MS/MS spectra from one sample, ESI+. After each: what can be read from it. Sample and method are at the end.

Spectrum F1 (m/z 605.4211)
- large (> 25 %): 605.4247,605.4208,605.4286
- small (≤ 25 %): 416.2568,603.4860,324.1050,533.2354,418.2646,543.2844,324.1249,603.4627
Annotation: Ion formula probably C30H62NaO10+. Another ion of the same compound would help confirm this.

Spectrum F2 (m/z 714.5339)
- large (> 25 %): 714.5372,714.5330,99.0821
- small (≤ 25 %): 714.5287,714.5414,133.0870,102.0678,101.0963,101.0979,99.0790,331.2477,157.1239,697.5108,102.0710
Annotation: Ion formula probably C36H76NO12+. Another ion of the same compound would help confirm this. (p = 0.70).
Assigned peaks: 714.5414: C36H76NO12+ precursor | 714.5372: C36H76NO12+ precursor | 714.5330: C36H76NO12+ precursor | 714.5287: C36H76NO12+ precursor | 697.5108: C36H73O12+ (NH3 lost) | 331.2477: C18H35O5+ | 157.1239: C9H17O2+ | 101.0963: C6H13O+ | 99.0790: C6H11O+

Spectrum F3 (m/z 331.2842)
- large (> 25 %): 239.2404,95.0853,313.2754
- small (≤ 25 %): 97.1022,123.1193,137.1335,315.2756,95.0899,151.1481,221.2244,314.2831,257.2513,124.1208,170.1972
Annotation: Ion formula probably C19H39O4+. (p = 0.66).
Assigned peaks: 313.2754: C19H37O3+ (H2O lost) | 221.2244: C16H29+ (C3H10O4 lost) | 151.1481: C11H19+ (C8H20O4 lost) | 137.1335: C10H17+ (C9H22O4 lost) | 97.1022: C7H13+ | 95.0853: C7H11+

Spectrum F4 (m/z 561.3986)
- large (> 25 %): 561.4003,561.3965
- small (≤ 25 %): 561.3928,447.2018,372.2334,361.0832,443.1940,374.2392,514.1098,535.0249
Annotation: Ion formula probably C28H58NaO9+. Another ion of the same compound would help confirm this.

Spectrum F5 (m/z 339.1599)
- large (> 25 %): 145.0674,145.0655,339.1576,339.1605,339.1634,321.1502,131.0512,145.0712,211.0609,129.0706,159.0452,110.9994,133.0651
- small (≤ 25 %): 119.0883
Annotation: Ion formula probably C21H23O4+.

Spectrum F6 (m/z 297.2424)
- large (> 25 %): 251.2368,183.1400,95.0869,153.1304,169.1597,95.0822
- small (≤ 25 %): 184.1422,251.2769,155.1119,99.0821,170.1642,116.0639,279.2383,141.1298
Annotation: Ion formula probably C18H33O3+. Some main peaks are unassigned, so the spectrum may be mixed.

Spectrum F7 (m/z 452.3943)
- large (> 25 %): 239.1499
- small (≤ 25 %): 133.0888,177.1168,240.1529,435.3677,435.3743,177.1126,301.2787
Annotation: Ion formula probably C24H54NO6+.

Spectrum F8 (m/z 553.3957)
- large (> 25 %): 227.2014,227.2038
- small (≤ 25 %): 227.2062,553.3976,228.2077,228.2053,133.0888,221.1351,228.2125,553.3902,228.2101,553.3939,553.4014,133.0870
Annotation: Ion formula probably C28H57O10+. (p = 0.74).
Assigned peaks: 553.3976: C28H57O10+ precursor | 553.3939: C28H57O10+ precursor | 553.3902: C28H57O10+ precursor | 227.2014: C14H27O2+

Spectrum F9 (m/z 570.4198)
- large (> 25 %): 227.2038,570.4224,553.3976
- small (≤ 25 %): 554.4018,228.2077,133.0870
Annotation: Ion formula probably C28H60NO10+. (p = 0.80).
Assigned peaks: 570.4224: C28H60NO10+ precursor | 553.3976: C28H57O10+ (NH3 lost)

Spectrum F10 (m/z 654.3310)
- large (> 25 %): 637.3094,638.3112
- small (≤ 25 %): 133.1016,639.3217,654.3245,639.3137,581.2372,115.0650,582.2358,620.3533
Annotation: Ion formula probably C33H54NO8P2+. The call may need more than this one scan. (p = 0.55).
Ranked candidates for C33H50O8P2 [M+NH4]+: CC(C)(C)c1ccc(OP2(=O)OCC3(CO2)COP(=O)(Oc2ccc(C(C)(C)C)cc2C(C)(C)C)OC3)c(C(C)(C)C)c1: 30% | other: 70%
Assigned peaks: 654.3245: C33H54NO8P2+ precursor | 637.3094: C33H51O8P2+ (NH3 lost) | 582.2358: C28H42NO8P2+ (C5H12 lost) | 581.2372: C29H43O8P2+ (C4H11N lost)

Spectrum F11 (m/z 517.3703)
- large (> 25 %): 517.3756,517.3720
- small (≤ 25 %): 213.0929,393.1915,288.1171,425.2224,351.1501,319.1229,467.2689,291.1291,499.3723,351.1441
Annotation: Ion formula probably C26H54NaO8+. Another ion of the same compound would help confirm this.

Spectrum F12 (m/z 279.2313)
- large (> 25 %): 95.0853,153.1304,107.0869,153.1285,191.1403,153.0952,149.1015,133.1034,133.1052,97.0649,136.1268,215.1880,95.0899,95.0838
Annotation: Ion formula probably C18H31O2+. Some main peaks are unassigned, so the spectrum may be mixed.

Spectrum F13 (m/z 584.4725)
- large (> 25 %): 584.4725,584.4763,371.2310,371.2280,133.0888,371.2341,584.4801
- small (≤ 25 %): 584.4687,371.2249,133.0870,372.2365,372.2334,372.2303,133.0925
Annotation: Ion formula probably C30H66NO9+. (p = 0.64).
Assigned peaks: 584.4801: C30H66NO9+ precursor | 584.4763: C30H66NO9+ precursor | 584.4725: C30H66NO9+ precursor | 584.4687: C30H66NO9+ precursor | 371.2310: C16H35O9+ | 371.2280: C16H35O9+ | 371.2249: C16H35O9+

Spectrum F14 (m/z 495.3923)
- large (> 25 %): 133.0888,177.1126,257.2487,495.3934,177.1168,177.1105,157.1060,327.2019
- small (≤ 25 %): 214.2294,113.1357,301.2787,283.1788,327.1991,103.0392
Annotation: Ion formula probably C26H55O8+. (p = 0.74).
Assigned peaks: 495.3934: C26H55O8+ precursor | 327.2019: C14H31O8+ (C12H24 lost) | 327.1991: C14H31O8+ (C12H24 lost) | 257.2487: C16H33O2+ | 177.1126: C8H17O4+ | 177.1105: C8H17O4+ | 103.0392: C4H7O3+

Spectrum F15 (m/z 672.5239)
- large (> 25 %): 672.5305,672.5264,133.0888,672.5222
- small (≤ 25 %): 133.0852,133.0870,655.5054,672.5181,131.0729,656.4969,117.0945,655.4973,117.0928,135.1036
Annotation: Ion formula probably C34H74NO11+. (p = 0.57).
Assigned peaks: 672.5305: C34H74NO11+ precursor | 672.5264: C34H74NO11+ precursor | 672.5222: C34H74NO11+ precursor | 672.5181: C34H74NO11+ precursor | 656.4969: C33H70NO11+ (CH4 lost) | 655.5054: C34H71O11+ (NH3 lost) | 655.4973: C34H71O11+ (NH3 lost)

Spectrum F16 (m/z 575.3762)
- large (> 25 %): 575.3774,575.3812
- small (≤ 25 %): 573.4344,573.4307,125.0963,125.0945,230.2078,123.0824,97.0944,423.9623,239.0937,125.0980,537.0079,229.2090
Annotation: Ion formula probably C28H56NaO10+. Another ion of the same compound would help confirm this.

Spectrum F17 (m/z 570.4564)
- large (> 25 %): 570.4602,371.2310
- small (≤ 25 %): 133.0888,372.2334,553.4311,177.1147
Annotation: Ion formula probably C29H64NO9+. The call may need more than this one scan. (p = 0.65).
Ranked candidates for C29H60O9 [M+NH4]+: CCCCCCCCCCCCCOCCOCCOCCOCCOCCOCCOCCOCCO: 23% | CCCCCCCCCCCC(C)OCCOCCOCCOCCOCCOCCOCCOCCO: 8% | CC(C)CCCCCCCCCCOCCOCCOCCOCCOCCOCCOCCOCCO: 3% | other: 66%
Assigned peaks: 570.4602: C29H64NO9+ precursor | 553.4311: C29H61O9+ (NH3 lost) | 371.2310: C16H35O9+ (C13H29N lost)

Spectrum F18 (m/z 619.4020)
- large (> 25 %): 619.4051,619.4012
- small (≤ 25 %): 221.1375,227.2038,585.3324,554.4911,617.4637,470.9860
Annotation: The ion is C30H60NaO11+. Another ion of the same compound would help confirm this.

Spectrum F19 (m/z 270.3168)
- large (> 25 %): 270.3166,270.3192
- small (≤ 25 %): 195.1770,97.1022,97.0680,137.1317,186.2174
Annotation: Ion formula probably C18H40N+. A better scan would help confirm this.

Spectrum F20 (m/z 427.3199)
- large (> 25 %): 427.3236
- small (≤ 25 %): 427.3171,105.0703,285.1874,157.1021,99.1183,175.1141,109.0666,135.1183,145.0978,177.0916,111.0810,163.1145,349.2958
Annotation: Ion formula probably C28H43O3+.

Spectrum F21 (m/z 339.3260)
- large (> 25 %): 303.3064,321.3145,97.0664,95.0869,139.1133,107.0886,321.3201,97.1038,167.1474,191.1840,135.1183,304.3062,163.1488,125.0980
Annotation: Ion formula probably C22H43O2+.

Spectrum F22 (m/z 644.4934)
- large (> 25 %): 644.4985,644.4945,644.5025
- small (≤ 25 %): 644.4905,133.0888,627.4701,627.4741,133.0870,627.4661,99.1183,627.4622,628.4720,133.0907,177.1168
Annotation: Ion formula probably C32H70NO11+. (p = 0.74).
Assigned peaks: 644.4985: C32H70NO11+ precursor | 644.4945: C32H70NO11+ precursor | 644.4905: C32H70NO11+ precursor | 627.4741: C32H67O11+ (NH3 lost) | 627.4701: C32H67O11+ (NH3 lost) | 627.4661: C32H67O11+ (NH3 lost) | 627.4622: C32H67O11+ (NH3 lost) | 99.1183: C7H15+

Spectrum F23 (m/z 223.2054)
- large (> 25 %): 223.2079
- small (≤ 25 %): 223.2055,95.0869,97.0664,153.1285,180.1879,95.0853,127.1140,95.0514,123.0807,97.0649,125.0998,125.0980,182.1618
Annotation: Ion formula probably C15H27O+.

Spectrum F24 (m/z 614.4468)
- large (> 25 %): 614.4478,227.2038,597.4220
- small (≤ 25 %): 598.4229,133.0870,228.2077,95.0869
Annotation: The ion is C30H64NO11+. (p = 0.95).
Assigned peaks: 614.4478: C30H64NO11+ precursor | 597.4220: C30H61O11+ (NH3 lost)

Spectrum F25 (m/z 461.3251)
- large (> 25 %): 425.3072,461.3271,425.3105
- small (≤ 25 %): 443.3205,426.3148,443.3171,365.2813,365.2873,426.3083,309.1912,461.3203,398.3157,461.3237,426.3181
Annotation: Ion formula probably C28H45O5+. (p = 0.57).
Assigned peaks: 461.3271: C28H45O5+ precursor | 461.3237: C28H45O5+ precursor | 443.3171: C28H43O4+ (H2O lost) | 425.3072: C28H41O3+ (2 H2O lost) | 365.2873: C26H37O+ (C2H8O4 lost) | 365.2813: C26H37O+ (C2H8O4 lost)

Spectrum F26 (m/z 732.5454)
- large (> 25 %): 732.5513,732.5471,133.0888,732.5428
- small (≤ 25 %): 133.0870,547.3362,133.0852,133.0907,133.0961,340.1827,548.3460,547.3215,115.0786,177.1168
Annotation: Ion formula probably C36H78NO13+. (p = 0.57).
Assigned peaks: 732.5513: C36H78NO13+ precursor | 732.5471: C36H78NO13+ precursor | 732.5428: C36H78NO13+ precursor | 547.3362: C24H51O13+ (C12H27N lost)

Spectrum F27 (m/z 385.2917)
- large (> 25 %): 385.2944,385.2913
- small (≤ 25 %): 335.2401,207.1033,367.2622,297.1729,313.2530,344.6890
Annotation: Ion formula probably C20H42NaO5+. Another ion of the same compound would help confirm this.

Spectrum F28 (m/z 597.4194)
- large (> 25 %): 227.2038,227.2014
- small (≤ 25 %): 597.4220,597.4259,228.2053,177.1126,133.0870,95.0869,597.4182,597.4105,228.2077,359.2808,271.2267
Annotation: The ion is C30H61O11+. Another ion of the same compound would help confirm this. Some main peaks are unassigned, so the spectrum may be mixed.

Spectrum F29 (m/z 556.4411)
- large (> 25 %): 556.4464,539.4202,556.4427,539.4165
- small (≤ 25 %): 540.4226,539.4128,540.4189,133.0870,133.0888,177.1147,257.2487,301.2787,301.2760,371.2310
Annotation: C28H62NO9+; most likely C28H58O9 as [M+NH4]+. No structure assigned. (p = 0.75).
Ranked candidates for C28H58O9 [M+NH4]+: Octaethylene glycol monododecyl ether, CCCCCCCCCCCCOCCOCCOCCOCCOCCOCCOCCOCCO: 50% | other: 50%
Assigned peaks: 556.4464: C28H62NO9+ precursor | 556.4427: C28H62NO9+ precursor | 539.4202: C28H59O9+ (NH3 lost) | 539.4165: C28H59O9+ (NH3 lost) | 539.4128: C28H59O9+ (NH3 lost) | 371.2310: C16H35O9+ (C12H27N lost) | 257.2487: C16H33O2+

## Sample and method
Organisms in the study include: Penicillium atramentosum, Vibrio cholerae O1 biovar El Tor
Acquired on: timsTOF fleX
Preparation in this study: LC-TIMS-MS/MS and MALDI-TIMS-qTOF imaging on a timsTOF fleX; samples at 1 mg/mL in methanol.
Method: timsTOF fleX
Title: TIMSCONVERT Raw Data LC-TIMS-MS/MS MALDI-TIMS-qTOF-DD MAALDI-TIMS-qTOF-IMS
Tags: timsconvert, penicillium, vibrio cholerae
MassIVE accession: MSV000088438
